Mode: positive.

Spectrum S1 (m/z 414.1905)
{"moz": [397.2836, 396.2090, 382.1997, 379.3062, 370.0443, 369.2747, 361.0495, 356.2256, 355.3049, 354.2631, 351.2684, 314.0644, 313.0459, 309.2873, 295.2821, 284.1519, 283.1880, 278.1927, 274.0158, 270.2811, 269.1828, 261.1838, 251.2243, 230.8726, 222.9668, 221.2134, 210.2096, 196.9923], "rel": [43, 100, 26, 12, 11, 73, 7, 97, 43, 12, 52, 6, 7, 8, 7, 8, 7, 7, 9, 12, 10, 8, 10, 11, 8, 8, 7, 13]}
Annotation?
Best ion formula, uncertain: C21H30ClN3NaO2+. This ion alone may not settle the call. Some main peaks are unassigned, so the spectrum may be mixed. RT = 5.5 min

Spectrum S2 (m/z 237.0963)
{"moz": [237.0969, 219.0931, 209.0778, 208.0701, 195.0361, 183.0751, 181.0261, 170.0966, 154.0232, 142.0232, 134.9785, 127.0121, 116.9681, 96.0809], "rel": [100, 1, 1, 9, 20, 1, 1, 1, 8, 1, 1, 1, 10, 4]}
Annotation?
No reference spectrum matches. Formula: undetermined. RT = 5.6 min

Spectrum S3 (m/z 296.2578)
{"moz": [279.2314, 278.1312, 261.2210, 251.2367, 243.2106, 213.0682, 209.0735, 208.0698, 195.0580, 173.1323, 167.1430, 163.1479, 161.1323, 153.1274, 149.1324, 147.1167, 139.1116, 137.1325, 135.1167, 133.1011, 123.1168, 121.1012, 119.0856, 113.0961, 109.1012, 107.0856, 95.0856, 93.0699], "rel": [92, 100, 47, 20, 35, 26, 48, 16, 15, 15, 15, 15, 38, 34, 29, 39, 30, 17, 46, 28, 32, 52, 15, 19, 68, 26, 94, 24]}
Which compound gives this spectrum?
Best ion formula, uncertain: C18H34NO2+. RT = 5.7 min.
Peak formulas, by exact mass: 93.0699 = C7H9+; 95.0856 = C7H11+; 107.0856 = C8H11+ loss of C10H23NO2; 109.1012 = C8H13+ loss of C10H21NO2; 113.0961 = C7H13O+ loss of C11H21NO; 119.0856 = C9H11+ loss of C9H23NO2; 121.1012 = C9H13+ loss of C9H21NO2; 123.1168 = C9H15+ loss of C9H19NO2; 133.1011 = C10H13+ loss of C8H21NO2; 135.1167 = C10H15+ loss of C8H19NO2; 137.1325 = C10H17+ loss of C8H17NO2; 139.1116 = C9H15O+ loss of C9H19NO; 147.1167 = C11H15+ loss of C7H19NO2; 149.1324 = C11H17+ loss of C7H17NO2; 153.1274 = C10H17O+ loss of C8H17NO; 161.1323 = C12H17+ loss of C6H17NO2; 163.1479 = C12H19+ loss of C6H15NO2; 167.1430 = C11H19O+ loss of C7H15NO; 243.2106 = C18H27+ loss of 2 H2O + NH3; 251.2367 = C17H31O+ loss of CH3NO; 261.2210 = C18H29O+ loss of H2O + NH3; 279.2314 = C18H31O2+ loss of NH3

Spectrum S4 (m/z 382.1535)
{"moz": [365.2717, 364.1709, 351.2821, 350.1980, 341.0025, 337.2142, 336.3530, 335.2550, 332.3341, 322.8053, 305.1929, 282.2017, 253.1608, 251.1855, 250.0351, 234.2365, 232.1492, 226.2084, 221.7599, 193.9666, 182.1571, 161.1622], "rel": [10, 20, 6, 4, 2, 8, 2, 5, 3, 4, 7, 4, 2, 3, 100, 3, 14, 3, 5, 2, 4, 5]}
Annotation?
Composition C16H24N5O4S+; not identified further. This scan alone may not settle the call. Some main peaks are unassigned, so the spectrum may be mixed. RT = 5.7 min

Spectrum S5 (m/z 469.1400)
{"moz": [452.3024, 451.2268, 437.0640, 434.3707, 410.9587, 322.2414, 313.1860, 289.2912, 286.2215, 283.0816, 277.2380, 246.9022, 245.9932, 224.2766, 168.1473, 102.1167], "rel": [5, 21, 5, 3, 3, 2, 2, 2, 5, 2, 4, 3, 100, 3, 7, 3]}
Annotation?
Likely Norketamine, NC1(c2ccccc2Cl)CCCCC1=O (C12H14ClNO, [2M+Na]+). This ion alone may not settle the call. RT = 5.8 min

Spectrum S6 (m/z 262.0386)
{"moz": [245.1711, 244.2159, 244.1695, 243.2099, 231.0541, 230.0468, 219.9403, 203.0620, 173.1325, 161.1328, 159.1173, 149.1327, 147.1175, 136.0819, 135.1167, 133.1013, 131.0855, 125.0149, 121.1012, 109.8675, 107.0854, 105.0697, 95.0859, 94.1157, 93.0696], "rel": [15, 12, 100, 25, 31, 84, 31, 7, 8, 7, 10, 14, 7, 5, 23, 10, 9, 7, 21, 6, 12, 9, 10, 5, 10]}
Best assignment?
Best ion formula, uncertain: C12H14ClKNO+. This ion alone may not settle the call. RT = 5.9 min

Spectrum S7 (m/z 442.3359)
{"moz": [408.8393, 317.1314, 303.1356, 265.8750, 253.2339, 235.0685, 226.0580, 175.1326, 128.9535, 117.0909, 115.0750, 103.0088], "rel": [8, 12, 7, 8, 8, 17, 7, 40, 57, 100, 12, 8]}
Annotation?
Likely PPG (7), CC(O)COC(C)COC(C)COC(C)COC(C)COC(C)COC(C)CO (C21H44O8, [M+NH4]+). Class: Organooxygen compounds. RT = 5.9 min.
Chance of each structure for C21H44O8 [M+NH4]+: 0.77 PPG (7), CC(O)COC(C)COC(C)COC(C)COC(C)COC(C)COC(C)CO; 0.23 other
Peak formulas, by exact mass: 115.0750 = C6H11O2+; 117.0909 = C6H13O2+; 175.1326 = C9H19O3+

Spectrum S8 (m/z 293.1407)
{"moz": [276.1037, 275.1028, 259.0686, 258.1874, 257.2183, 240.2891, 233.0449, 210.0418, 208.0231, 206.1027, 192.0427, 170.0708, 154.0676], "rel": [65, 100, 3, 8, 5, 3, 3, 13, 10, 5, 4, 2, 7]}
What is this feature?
Composition C16H22ClN2O+; not identified further. This scan alone may not settle the call. Some main peaks are unassigned, so the spectrum may be mixed. RT = 6.0 min

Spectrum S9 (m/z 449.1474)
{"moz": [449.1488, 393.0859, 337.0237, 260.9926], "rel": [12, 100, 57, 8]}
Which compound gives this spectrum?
Best ion formula, uncertain: C19H31O8P2+. This scan alone may not settle the call. RT = 6.1 min.
Chance of each structure for C19H30O8P2 [M+H]+: 0.32 CC(C)(C)c1ccc(OP2(=O)OCC3(COP(=O)(O)OC3)CO2)c(C(C)(C)C)c1; 0.68 other
Peak formulas, by exact mass: 260.9926 = C5H11O8P2+ loss of C14H20; 337.0237 = C11H15O8P2+ loss of C8H16; 393.0859 = C15H23O8P2+ loss of C4H8; 449.1488 = C19H31O8P2+ (precursor)

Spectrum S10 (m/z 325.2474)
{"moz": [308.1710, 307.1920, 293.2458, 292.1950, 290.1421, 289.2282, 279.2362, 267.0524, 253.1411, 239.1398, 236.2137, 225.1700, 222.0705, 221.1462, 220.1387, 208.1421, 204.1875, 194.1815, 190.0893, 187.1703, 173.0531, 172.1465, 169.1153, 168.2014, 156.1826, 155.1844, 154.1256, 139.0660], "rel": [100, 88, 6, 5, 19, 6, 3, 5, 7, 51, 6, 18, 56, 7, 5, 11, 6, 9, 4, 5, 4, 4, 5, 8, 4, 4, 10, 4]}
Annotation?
Composition C18H33N2O3+; not identified further. This scan alone may not settle the call. Some main peaks are unassigned, so the spectrum may be mixed. RT = 6.2 min

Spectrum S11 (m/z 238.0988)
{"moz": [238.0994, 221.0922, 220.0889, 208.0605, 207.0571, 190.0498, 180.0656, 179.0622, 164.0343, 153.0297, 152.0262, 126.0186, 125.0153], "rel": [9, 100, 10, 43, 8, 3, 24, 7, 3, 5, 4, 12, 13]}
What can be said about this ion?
Composition C13H17ClNO+; not identified further. Some main peaks are unassigned, so the spectrum may be mixed. RT = 6.2 min

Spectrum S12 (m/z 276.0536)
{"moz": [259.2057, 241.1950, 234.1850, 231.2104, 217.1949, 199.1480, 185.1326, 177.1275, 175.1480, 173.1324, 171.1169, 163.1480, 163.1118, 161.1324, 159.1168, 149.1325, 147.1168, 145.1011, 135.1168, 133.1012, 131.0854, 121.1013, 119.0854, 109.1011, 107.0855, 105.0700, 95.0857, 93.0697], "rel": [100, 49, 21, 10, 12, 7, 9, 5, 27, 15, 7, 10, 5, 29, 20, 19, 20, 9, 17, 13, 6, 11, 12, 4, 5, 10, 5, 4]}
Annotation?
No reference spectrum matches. Formula: undetermined. Low-mass fragments fit 131.0854 C10H11+, 121.1013 C9H13+, 119.0854 C9H11+, 107.0855 C8H11+, 105.0700 C8H9+, 95.0857 C7H11+. RT = 6.5 min

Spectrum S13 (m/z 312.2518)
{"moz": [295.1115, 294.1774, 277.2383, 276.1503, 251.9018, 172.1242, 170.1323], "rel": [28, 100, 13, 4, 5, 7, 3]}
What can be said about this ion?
Composition C18H34NO3+; not identified further. This scan alone may not settle the call. Some main peaks are unassigned, so the spectrum may be mixed. RT = 6.6 min

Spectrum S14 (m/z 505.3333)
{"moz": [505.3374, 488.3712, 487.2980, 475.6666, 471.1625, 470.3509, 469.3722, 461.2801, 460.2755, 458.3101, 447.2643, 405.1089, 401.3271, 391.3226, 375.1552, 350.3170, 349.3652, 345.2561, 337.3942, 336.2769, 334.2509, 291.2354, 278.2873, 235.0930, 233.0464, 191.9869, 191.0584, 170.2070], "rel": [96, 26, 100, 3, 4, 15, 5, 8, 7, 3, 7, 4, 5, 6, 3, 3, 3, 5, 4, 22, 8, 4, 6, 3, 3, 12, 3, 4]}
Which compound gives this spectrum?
Best ion formula, uncertain: C24H50NaO9+. This ion alone may not settle the call. Some main peaks are unassigned, so the spectrum may be mixed. RT = 6.8 min

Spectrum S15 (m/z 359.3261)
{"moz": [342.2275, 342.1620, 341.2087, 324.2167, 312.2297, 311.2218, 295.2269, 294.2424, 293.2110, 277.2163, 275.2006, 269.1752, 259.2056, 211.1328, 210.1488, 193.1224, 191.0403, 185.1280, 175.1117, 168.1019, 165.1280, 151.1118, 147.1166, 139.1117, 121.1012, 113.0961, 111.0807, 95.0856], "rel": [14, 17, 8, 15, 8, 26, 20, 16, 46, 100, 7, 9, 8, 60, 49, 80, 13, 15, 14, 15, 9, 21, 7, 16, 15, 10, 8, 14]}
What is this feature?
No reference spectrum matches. Formula: undetermined. Low-mass fragments fit 151.1118 C10H15O+, 147.1166 C11H15+, 139.1117 C9H15O+, 121.1012 C9H13+, 113.0961 C7H13O+, 111.0807 C7H11O+, 95.0856 C7H11+. RT = 6.9 min

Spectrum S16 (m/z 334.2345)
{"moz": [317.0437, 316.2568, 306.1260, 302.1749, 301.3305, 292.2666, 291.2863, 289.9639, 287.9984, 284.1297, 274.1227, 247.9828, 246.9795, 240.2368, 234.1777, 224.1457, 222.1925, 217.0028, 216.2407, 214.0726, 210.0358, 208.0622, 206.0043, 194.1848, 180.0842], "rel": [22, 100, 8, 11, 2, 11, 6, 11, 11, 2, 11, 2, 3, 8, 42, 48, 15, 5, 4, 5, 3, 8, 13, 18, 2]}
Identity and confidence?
Best ion formula, uncertain: C18H33NNaO3+. This ion alone may not settle the call. RT = 6.9 min

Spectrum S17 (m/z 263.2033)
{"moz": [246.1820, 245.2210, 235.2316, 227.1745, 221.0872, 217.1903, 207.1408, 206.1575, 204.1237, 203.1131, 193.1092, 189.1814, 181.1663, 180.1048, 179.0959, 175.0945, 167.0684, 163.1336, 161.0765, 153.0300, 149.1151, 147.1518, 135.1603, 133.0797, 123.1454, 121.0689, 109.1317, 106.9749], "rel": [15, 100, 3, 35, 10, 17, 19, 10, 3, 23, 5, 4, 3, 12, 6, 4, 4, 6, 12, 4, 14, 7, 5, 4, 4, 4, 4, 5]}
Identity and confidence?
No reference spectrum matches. Formula: undetermined. Precursor loses C4H8 to 207.1408. RT = 7.0 min

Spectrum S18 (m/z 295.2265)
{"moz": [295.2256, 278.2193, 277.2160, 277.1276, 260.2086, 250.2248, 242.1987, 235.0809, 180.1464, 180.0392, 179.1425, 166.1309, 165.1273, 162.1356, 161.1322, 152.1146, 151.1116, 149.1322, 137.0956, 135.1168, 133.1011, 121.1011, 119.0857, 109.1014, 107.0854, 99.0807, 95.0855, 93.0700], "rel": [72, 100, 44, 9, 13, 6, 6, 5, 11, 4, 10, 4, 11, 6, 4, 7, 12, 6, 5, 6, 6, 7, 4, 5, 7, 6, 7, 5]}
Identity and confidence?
C18H31O3+; most likely C18H30O3 as [M+H]+. No structure assigned. RT = 7.0 min

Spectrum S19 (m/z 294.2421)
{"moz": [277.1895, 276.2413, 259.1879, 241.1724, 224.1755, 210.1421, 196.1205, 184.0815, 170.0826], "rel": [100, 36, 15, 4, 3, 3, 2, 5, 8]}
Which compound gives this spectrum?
Composition C18H32NO2+; not identified further. This scan alone may not settle the call. Some main peaks are unassigned, so the spectrum may be mixed. RT = 7.1 min

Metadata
Organism: Mus musculus
Acquired on: LTQ Orbitrap Velos
Strain: C57BL/6J
Material: brain cortex
Time: 2 days
Extract: MPLEx chloroform/methanol, lipid phase
Treatment: West Nile virus E218A mutant
Method: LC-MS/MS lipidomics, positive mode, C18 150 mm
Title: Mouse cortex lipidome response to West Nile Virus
Keywords: omics, lipidomics, WNV
Repository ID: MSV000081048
